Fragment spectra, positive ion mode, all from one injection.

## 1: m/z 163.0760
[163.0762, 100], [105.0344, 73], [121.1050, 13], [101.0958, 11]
Ion C10H11O2+, likely [M+H]+ of C10H10O2; structure open. This scan alone may not settle the call. Estimated probability 0.74. Retention 3.9 min.
Possible structures for C10H10O2 [M+H]+ (probability): Allyl benzoate, C=CCOC(=O)c1ccccc1 (0.12); Benzoylacetone, CC(=O)CC(=O)c1ccccc1 (0.07); [6-(2-methoxyethenyl)cyclohexa-2,4-dien-1-ylidene]methanone, COC=CC1C=CC=CC1=C=O (0.03); other (0.78)
Peak assignments: 105.0344 C7H5O+ (loss of C3H6O); 163.0762 precursor

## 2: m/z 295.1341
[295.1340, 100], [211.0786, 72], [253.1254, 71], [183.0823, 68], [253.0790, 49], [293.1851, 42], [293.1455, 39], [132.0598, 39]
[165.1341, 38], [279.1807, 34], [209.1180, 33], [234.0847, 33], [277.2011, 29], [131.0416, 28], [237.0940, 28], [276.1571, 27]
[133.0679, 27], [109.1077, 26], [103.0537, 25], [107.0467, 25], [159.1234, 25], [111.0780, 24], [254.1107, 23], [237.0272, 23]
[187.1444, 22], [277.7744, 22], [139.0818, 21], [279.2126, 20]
Best ion formula, uncertain: C19H19O3+. This scan alone may not settle the call. Some main peaks are unassigned, so the spectrum may be mixed. Retention 3.9 min.

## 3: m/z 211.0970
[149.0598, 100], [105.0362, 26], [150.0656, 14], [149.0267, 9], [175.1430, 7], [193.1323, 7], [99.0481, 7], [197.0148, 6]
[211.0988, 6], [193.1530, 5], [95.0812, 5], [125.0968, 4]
Likely 2-(2-Hydroxyethoxy)ethyl benzoate, O=C(OCCOCCO)c1ccccc1 (C11H14O4, [M+H]+). Likely class: Benzene and substituted derivatives. This scan alone may not settle the call. Estimated probability 0.76. Retention 3.9 min.
Possible structures for C11H14O4 [M+H]+ (probability): 2-(2-Hydroxyethoxy)ethyl benzoate, O=C(OCCOCCO)c1ccccc1 (0.76); other (0.24)
Peak assignments: 125.0968 C8H13O+ (loss of C3H2O3); 149.0598 C9H9O2+ (loss of C2H6O2); 211.0988 precursor

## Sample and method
Species: Homo sapiens
MS platform: maXis
This injection: method: reverse phase C18, positive ESI, maXis II; clinical group: deceased; material: skin swab; extract: 80% methanol; treatment: decomposition of donor body outdoors
Project: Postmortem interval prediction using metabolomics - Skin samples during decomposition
